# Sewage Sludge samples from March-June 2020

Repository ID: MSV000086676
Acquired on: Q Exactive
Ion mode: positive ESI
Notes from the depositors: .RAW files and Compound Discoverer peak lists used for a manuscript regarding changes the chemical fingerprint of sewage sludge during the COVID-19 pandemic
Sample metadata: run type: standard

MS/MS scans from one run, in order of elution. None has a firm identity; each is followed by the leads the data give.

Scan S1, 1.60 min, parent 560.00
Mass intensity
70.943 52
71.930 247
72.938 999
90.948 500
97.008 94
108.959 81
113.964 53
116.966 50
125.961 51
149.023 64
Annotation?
Likely inorganic or metal-containing ion.

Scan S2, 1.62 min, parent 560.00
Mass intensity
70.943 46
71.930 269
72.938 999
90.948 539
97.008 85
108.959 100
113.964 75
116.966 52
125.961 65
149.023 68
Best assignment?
Likely inorganic or metal-containing ion.

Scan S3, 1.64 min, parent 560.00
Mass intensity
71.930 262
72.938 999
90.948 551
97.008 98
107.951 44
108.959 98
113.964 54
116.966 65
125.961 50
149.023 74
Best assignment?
Likely inorganic or metal-containing ion.

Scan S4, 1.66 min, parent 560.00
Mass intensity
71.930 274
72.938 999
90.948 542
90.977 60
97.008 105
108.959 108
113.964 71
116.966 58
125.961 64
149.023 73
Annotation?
Likely inorganic or metal-containing ion.

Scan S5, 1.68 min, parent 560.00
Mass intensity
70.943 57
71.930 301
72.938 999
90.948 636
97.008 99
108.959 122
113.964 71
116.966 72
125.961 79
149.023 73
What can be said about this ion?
Likely inorganic or metal-containing ion.

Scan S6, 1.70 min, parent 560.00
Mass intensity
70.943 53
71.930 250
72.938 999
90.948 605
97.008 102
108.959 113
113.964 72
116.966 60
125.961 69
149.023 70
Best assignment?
Likely inorganic or metal-containing ion.

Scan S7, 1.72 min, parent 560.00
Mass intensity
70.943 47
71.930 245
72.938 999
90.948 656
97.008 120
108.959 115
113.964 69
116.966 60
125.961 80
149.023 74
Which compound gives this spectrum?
Likely inorganic or metal-containing ion.

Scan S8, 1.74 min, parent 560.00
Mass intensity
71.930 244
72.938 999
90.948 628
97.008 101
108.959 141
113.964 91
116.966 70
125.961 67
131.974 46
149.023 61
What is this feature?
Likely inorganic or metal-containing ion.

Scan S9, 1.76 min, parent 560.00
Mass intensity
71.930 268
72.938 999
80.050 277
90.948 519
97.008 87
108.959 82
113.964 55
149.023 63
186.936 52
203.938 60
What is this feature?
Likely inorganic or metal-containing ion.

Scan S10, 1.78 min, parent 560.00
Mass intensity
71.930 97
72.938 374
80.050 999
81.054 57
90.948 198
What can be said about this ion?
Likely inorganic or metal-containing ion.

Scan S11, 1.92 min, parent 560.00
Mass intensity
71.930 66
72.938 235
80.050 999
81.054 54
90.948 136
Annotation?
Likely inorganic or metal-containing ion.

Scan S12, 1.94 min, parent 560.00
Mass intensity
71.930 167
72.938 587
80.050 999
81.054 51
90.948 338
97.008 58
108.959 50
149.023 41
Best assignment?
Likely inorganic or metal-containing ion.

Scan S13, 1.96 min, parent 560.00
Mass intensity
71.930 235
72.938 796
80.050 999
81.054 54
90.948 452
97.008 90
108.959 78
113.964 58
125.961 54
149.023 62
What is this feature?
Likely inorganic or metal-containing ion.

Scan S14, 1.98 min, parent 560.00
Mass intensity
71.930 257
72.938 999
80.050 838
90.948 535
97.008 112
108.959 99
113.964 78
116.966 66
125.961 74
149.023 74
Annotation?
Likely inorganic or metal-containing ion.

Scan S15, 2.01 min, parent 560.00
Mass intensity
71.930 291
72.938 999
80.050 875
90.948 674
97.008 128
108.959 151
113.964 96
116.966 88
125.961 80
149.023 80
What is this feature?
Likely inorganic or metal-containing ion.

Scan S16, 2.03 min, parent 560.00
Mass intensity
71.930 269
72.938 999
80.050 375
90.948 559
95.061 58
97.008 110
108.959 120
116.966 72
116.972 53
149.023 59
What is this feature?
Likely inorganic or metal-containing ion.

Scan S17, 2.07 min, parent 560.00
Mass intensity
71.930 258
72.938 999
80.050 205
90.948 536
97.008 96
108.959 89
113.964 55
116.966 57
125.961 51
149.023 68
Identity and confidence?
Likely inorganic or metal-containing ion.

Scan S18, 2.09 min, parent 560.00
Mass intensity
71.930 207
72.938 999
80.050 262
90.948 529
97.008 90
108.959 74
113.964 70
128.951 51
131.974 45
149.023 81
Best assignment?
Likely inorganic or metal-containing ion.

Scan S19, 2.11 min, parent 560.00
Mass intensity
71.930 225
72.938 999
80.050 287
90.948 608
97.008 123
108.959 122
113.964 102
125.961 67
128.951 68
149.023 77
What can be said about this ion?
Likely inorganic or metal-containing ion.

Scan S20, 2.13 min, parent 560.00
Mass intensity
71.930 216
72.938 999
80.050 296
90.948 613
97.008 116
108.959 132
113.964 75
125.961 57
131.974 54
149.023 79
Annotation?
Likely inorganic or metal-containing ion.

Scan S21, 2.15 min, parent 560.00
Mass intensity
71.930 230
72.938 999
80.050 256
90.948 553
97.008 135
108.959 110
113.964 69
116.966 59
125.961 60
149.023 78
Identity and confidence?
Likely inorganic or metal-containing ion.

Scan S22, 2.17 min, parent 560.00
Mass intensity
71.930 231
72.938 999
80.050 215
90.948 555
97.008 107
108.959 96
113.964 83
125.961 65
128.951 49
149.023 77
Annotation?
Likely inorganic or metal-containing ion.

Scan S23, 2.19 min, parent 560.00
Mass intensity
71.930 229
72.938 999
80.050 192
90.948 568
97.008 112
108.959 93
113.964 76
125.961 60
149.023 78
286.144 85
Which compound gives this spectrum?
Likely inorganic or metal-containing ion.

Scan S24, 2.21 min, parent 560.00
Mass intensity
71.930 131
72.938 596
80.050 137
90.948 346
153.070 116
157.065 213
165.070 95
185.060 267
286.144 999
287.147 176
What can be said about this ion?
Likely inorganic or metal-containing ion. A better scan would help confirm this.

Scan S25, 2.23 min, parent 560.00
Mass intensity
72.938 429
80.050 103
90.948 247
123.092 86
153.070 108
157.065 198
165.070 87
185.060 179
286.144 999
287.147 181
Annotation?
Likely inorganic or metal-containing ion. A better scan would help confirm this.

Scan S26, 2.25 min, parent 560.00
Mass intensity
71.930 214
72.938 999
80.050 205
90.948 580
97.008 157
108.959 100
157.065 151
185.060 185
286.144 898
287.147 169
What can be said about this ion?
Likely inorganic or metal-containing ion. A better scan would help confirm this.

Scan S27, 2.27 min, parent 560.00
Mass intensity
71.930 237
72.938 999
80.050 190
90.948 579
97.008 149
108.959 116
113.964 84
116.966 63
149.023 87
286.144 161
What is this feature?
Likely inorganic or metal-containing ion.

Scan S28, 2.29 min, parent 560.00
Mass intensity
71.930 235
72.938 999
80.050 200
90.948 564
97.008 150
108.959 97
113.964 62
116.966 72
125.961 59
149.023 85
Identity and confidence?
Likely inorganic or metal-containing ion.

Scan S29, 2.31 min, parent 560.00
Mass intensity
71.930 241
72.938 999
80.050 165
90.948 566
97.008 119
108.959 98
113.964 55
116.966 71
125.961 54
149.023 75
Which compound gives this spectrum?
Likely inorganic or metal-containing ion.

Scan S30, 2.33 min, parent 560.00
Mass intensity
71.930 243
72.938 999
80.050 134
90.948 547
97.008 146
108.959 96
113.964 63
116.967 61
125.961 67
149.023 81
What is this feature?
Likely inorganic or metal-containing ion.

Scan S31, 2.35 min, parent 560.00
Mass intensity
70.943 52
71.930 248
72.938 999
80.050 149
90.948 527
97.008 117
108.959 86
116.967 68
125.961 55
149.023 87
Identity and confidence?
Likely inorganic or metal-containing ion.

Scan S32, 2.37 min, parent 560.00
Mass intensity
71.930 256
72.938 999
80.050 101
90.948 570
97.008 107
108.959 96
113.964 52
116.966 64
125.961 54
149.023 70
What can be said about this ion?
Likely inorganic or metal-containing ion.

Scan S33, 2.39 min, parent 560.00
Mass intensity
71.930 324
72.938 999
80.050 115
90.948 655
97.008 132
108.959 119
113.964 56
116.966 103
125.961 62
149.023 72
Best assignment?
Likely inorganic or metal-containing ion.

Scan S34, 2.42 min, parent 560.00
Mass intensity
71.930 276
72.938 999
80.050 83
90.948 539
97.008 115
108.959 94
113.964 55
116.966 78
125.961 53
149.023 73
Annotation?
Likely inorganic or metal-containing ion.
